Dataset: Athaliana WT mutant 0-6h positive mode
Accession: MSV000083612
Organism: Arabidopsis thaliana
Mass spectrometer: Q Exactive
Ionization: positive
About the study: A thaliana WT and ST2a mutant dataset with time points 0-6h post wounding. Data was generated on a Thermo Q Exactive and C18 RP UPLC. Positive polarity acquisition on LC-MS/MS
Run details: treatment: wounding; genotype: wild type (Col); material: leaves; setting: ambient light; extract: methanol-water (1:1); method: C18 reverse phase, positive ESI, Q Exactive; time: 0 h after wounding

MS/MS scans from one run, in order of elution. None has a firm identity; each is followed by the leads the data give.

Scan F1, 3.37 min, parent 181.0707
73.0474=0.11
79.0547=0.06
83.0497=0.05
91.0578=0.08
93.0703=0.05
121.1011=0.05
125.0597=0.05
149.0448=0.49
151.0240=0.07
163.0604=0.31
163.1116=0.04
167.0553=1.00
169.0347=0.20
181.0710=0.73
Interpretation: Likely siloxane background ion.

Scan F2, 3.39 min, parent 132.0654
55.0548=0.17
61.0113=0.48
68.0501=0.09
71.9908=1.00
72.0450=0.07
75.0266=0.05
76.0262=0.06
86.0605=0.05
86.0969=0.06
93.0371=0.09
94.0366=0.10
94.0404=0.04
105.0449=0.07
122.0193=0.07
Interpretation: Best ion formula, uncertain: C5H10NO3+.

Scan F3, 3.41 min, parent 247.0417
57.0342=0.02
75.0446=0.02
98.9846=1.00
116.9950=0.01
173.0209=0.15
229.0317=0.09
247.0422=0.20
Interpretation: Ion C7H12NaO8+, likely [M+Na]+ of C7H12O8; structure open. A better scan would help confirm this.
Annotated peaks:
229.0317 = C7H10NaO7+ (H2O lost)
247.0422 = precursor
Structure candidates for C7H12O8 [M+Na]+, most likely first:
2,3-dihydroxy-3-(3,4,5-trihydroxyoxolan-2-yl)propanoic acid, O=C(O)C(O)C(O)C1OC(O)C(O)C1O 9%
2,3,4,5,6-pentahydroxy-7-oxoheptanoic acid, O=CC(O)C(O)C(O)C(O)C(O)C(=O)O 7%
2,3,4,5-tetrahydroxyheptanedioic acid, O=C(O)CC(O)C(O)C(O)C(O)C(=O)O 5%
other 79%

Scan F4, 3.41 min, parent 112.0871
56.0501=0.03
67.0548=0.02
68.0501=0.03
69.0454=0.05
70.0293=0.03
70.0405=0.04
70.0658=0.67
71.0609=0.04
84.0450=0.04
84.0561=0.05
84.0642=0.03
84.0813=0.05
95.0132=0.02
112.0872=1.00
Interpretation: Ion C5H10N3+, likely [M+H]+ of C5H9N3; structure open.
Annotated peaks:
56.0501 = C3H6N+ (C2H4N2 lost)
68.0501 = C4H6N+ (CH4N2 lost)
69.0454 = C3H5N2+ (C2H5N lost)
70.0658 = C4H8N+ (CH2N2 lost)
71.0609 = C3H7N2+ (C2H3N lost)
84.0561 = C3H6N3+ (C2H4 lost)
112.0872 = precursor

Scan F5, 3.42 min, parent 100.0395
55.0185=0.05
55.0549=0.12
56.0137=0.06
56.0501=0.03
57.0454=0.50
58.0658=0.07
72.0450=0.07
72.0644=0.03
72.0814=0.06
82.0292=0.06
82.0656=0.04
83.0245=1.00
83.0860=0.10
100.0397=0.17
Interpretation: Best ion formula, uncertain: C4H6NO2+. The call may need more than this one scan. Some main peaks are unassigned, so the spectrum may be mixed.

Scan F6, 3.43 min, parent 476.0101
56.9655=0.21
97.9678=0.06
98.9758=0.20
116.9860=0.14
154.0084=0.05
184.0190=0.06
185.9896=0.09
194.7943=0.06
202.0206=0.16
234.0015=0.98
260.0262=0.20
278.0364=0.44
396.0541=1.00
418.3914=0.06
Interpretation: Best ion formula, uncertain: C12H23KNO10S3+. Likely class: Organooxygen compounds.
Annotated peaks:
98.9758 = H3O4S+
154.0084 = C5H9KNS+
184.0190 = C6H11KNOS+
234.0015 = C5H9KNO7+
260.0262 = C6H14NO6S2+
278.0364 = C6H16NO7S2+ (C6H7KO3S lost)

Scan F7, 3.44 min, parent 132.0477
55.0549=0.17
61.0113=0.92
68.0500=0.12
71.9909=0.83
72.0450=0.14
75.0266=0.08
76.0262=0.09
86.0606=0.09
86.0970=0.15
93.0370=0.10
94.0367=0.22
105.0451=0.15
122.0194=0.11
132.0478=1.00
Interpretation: Low-mass fragments fit 86.0606 C4H8NO+, 72.0450 C3H6NO+, 68.0500 C4H6N+, 55.0549 C4H7+. Ranked ion formulas (unconfirmed): C5H10NOS+, score 0.36. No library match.

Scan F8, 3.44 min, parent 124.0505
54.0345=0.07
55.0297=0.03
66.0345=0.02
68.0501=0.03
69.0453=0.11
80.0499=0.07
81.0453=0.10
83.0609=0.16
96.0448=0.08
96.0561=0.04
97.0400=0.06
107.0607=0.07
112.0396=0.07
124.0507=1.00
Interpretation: Best ion formula, uncertain: C5H6N3O+. The call may need more than this one scan.

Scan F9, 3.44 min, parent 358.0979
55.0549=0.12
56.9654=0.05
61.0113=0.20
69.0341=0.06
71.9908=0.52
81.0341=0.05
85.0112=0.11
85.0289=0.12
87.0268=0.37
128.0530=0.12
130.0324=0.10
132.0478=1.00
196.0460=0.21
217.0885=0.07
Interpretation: Tentatively CS(=O)CCCCC(=NO)SC1OC(CO)C(O)C(O)C1O or a related isomer (C12H23NO7S2, [M+H]+). Likely class: Organooxygen compounds.
Annotated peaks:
55.0549 = C4H7+
61.0113 = C2H5S+
69.0341 = C4H5O+
71.9908 = C2H2NS+
81.0341 = C5H5O+
85.0112 = C4H5S+
85.0289 = C4H5O2+
87.0268 = C4H7S+
128.0530 = C6H10NS+
130.0324 = C5H8NOS+
132.0478 = C5H10NOS+
Structure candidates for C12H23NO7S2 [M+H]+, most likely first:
CS(=O)CCCCC(=NO)SC1OC(CO)C(O)C(O)C1O 41%
other 59%

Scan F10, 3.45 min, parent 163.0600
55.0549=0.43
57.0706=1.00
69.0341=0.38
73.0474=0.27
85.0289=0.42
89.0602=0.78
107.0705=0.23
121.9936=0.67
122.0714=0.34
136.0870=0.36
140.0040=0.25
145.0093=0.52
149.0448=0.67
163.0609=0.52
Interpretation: Composition C6H11O5+; not identified further.

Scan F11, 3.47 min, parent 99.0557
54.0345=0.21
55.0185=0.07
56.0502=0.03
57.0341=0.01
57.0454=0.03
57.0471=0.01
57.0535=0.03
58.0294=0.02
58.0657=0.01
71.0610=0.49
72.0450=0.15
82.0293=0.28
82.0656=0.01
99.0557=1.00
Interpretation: Ion C4H7N2O+, likely [M+H]+ of C4H6N2O; structure open.
Annotated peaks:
54.0345 = C3H4N+ (CH3NO lost)
55.0185 = C3H3O+ (CH4N2 lost)
56.0502 = C3H6N+ (HNCO lost)
57.0454 = C2H5N2+ (C2H2O lost)
71.0610 = C3H7N2+ (CO lost)
72.0450 = C3H6NO+ (HCN lost)
82.0293 = C4H4NO+ (NH3 lost)
99.0557 = precursor
Structure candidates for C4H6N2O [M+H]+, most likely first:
4-amino-1H-pyrrol-3-ol, Nc1c[nH]cc1O 13%
NC1=NCCC1=O (in silico) 12%
5-amino-3,4-dihydropyrrol-2-one, NC1=NC(=O)CC1 4%
5-amino-2,4-dihydropyrrol-3-one, NC1=NCC(=O)C1 4%
other 67%

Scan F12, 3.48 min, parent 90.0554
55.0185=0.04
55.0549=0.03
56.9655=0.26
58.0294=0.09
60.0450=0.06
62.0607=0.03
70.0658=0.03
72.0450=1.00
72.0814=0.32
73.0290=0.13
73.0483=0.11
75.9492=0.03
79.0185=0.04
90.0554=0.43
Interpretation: Ion C3H8NO2+, likely [M+H]+ of C3H7NO2; structure open.
Annotated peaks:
55.0185 = C3H3O+ (H2O + NH3 lost)
58.0294 = C2H4NO+ (CH4O lost)
60.0450 = C2H6NO+ (CH2O lost)
72.0450 = C3H6NO+ (H2O lost)
73.0290 = C3H5O2+ (NH3 lost)
90.0554 = precursor
Structure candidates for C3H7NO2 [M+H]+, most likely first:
Alanine, CC(N)C(=O)O 8%
1-amino-1-hydroxypropan-2-one, CC(=O)C(N)O 6%
Lactamide, CC(O)C(N)=O 3%
other 83%

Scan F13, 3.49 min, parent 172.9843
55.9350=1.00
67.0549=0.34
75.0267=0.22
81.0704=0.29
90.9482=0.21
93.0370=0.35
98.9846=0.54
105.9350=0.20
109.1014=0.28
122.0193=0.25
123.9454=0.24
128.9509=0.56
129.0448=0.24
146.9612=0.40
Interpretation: Likely inorganic or metal-containing ion.

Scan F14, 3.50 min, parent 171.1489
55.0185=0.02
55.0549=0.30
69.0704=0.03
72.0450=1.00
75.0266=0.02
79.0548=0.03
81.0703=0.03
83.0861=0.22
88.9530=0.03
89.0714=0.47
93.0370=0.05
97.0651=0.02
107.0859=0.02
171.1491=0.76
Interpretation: Ion C9H19N2O+, likely [M+H]+ of C9H18N2O; structure open.
Annotated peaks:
55.0549 = C4H7+ (C5H12N2O lost)
72.0450 = C3H6NO+ (C6H13N lost)
83.0861 = C6H11+ (C3H8N2O lost)
89.0714 = C3H9N2O+ (C6H10 lost)
171.1491 = precursor
Structure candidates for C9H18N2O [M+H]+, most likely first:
3-Cyclohexyl-1,1-dimethylurea, CN(C)C(=O)NC1CCCCC1 37%
other 63%

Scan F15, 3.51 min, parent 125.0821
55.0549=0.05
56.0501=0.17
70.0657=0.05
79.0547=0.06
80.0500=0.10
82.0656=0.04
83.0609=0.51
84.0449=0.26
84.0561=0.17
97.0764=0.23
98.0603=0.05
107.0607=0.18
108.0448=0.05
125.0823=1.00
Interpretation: Composition C5H9N4+; not identified further.

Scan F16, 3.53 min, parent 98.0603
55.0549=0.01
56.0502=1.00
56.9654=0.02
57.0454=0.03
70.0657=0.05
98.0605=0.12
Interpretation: Ion C5H8NO+, likely [M+H]+ of C5H7NO; structure open.
Annotated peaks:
56.0502 = C3H6N+ (C2H2O lost)
70.0657 = C4H8N+ (CO lost)
98.0605 = precursor
Structure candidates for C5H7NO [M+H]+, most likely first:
3,5-dimethyl-1,2-oxazole, Cc1cc(C)on1 8%
2,5-Dimethyloxazole, Cc1cnc(C)o1 5%
2,4-Dimethyloxazole, Cc1coc(C)n1 4%
1-azabicyclo[2.2.0]hexan-3-one, O=C1CN2CCC12 3%
other 80%

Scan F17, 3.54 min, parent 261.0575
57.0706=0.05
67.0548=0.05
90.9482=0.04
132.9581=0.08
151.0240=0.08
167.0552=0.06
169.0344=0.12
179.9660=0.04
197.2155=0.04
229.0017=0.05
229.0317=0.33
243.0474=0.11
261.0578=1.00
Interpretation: Best ion formula, uncertain: C8H14NaO8+.
Annotated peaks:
57.0706 = C4H9+
67.0548 = C5H7+ (C3H7NaO8 lost)
151.0240 = C4H7O6+ (C4H7NaO2 lost)
167.0552 = C5H11O6+ (C3H3NaO2 lost)
169.0344 = C4H9O7+ (C4H5NaO lost)
229.0317 = C7H10NaO7+ (CH4O lost)
243.0474 = C8H12NaO7+ (H2O lost)
261.0578 = precursor
Structure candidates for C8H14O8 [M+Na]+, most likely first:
3-Deoxy-manno-oct-2-ulosonic acid, O=C(O)C1(O)CC(O)C(O)C(C(O)CO)O1 16%
other 84%

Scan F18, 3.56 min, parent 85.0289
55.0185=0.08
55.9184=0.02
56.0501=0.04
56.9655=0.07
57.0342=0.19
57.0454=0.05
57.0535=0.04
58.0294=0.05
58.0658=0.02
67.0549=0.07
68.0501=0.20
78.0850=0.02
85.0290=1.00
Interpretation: Ion C4H5O2+, likely [M+H]+ of C4H4O2; structure open.

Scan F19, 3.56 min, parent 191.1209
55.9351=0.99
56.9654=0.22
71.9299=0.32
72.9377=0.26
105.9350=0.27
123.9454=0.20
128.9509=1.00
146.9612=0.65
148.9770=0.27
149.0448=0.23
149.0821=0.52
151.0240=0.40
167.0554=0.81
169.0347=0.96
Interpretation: Formula: undetermined. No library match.

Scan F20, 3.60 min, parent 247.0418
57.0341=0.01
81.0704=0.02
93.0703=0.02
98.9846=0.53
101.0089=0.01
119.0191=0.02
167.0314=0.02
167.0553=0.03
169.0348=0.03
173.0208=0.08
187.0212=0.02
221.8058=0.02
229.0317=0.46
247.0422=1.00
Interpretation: Ion C7H12NaO8+, likely [M+Na]+ of C7H12O8; structure open. A better scan would help confirm this.
Annotated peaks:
167.0553 = C5H11O6+ (C2HNaO2 lost)
169.0348 = C4H9O7+ (C3H3NaO lost)
229.0317 = C7H10NaO7+ (H2O lost)
247.0422 = precursor
Structure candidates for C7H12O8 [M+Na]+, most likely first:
2,3-dihydroxy-3-(3,4,5-trihydroxyoxolan-2-yl)propanoic acid, O=C(O)C(O)C(O)C1OC(O)C(O)C1O 9%
2,3,4,5,6-pentahydroxy-7-oxoheptanoic acid, O=CC(O)C(O)C(O)C(O)C(O)C(=O)O 7%
2,3,4,5-tetrahydroxyheptanedioic acid, O=C(O)CC(O)C(O)C(O)C(O)C(=O)O 5%
other 79%

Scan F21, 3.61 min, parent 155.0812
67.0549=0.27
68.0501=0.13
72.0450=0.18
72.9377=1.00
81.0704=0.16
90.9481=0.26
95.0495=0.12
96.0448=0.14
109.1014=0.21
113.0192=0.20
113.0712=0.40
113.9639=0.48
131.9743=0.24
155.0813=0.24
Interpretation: Composition C7H11N2O2+; not identified further. A better scan would help confirm this. Some main peaks are unassigned, so the spectrum may be mixed.

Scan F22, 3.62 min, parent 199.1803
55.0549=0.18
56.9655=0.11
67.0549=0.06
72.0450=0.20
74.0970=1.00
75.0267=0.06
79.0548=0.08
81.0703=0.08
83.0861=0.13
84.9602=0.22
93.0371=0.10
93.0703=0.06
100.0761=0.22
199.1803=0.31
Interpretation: Ion C11H23N2O+, likely [M+H]+ of C11H22N2O; structure open. A better scan would help confirm this.
Annotated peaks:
55.0549 = C4H7+ (C7H16N2O lost)
67.0549 = C5H7+ (C6H16N2O lost)
72.0450 = C3H6NO+ (C8H17N lost)
74.0970 = C4H12N+ (C7H11NO lost)
79.0548 = C6H7+ (C5H16N2O lost)
81.0703 = C6H9+ (C5H14N2O lost)
83.0861 = C6H11+ (C5H12N2O lost)
93.0703 = C7H9+ (C4H14N2O lost)
100.0761 = C5H10NO+ (C6H13N lost)
199.1803 = precursor
Structure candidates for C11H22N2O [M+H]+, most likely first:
3-cyclohexyl-1,1-diethylurea, CCN(CC)C(=O)NC1CCCCC1 18%
3-(cyclopentylmethyl)-1,1-diethylurea, CCN(CC)C(=O)NCC1CCCC1 3%
other 79%

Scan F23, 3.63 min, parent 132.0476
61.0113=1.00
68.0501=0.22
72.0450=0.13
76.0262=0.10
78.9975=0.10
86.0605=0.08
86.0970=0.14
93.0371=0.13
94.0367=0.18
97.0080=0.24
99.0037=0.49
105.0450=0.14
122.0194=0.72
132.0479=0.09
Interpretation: Low-mass fragments fit 86.0605 C4H8NO+, 72.0450 C3H6NO+, 68.0501 C4H6N+. Formula: undetermined. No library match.

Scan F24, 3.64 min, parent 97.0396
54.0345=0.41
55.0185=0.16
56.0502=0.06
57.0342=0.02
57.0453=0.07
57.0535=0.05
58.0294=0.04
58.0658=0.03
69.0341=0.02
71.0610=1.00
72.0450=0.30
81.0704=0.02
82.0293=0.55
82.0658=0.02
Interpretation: Best ion formula, uncertain: C4H5N2O+. Some main peaks are unassigned, so the spectrum may be mixed.

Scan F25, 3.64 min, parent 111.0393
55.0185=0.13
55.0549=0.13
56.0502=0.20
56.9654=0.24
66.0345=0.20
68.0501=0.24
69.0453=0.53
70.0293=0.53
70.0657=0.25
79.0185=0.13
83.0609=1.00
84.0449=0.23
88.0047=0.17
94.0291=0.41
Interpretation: Formula: undetermined. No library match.

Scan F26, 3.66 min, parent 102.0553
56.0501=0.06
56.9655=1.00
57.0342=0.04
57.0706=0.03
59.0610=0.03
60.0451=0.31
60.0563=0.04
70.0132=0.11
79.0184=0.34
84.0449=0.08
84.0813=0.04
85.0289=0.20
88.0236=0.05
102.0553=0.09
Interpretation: Best ion formula, uncertain: C4H8NO2+. Some main peaks are unassigned, so the spectrum may be mixed.

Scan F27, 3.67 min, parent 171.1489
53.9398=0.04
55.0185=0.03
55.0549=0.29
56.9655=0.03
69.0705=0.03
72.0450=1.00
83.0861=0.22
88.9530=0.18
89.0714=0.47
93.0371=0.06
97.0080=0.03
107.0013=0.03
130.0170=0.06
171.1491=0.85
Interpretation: Ion C9H19N2O+, likely [M+H]+ of C9H18N2O; structure open.
Annotated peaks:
55.0549 = C4H7+ (C5H12N2O lost)
72.0450 = C3H6NO+ (C6H13N lost)
83.0861 = C6H11+ (C3H8N2O lost)
89.0714 = C3H9N2O+ (C6H10 lost)
171.1491 = precursor
Structure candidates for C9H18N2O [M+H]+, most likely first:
3-Cyclohexyl-1,1-dimethylurea, CN(C)C(=O)NC1CCCCC1 37%
other 63%

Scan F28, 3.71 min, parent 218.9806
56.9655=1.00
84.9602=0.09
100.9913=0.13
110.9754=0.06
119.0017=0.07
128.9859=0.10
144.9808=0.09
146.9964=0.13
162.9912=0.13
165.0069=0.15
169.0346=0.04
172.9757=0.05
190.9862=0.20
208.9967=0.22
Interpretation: Probably not a sample metabolite as such: calcium adduct ion, CaC5H7O7+.

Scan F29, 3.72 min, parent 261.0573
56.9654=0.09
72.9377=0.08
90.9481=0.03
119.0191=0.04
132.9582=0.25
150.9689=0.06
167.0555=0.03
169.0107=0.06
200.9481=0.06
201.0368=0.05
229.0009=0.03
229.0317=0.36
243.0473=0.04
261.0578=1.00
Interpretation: Ion C8H14NaO8+, likely [M+Na]+ of C8H14O8; structure open.
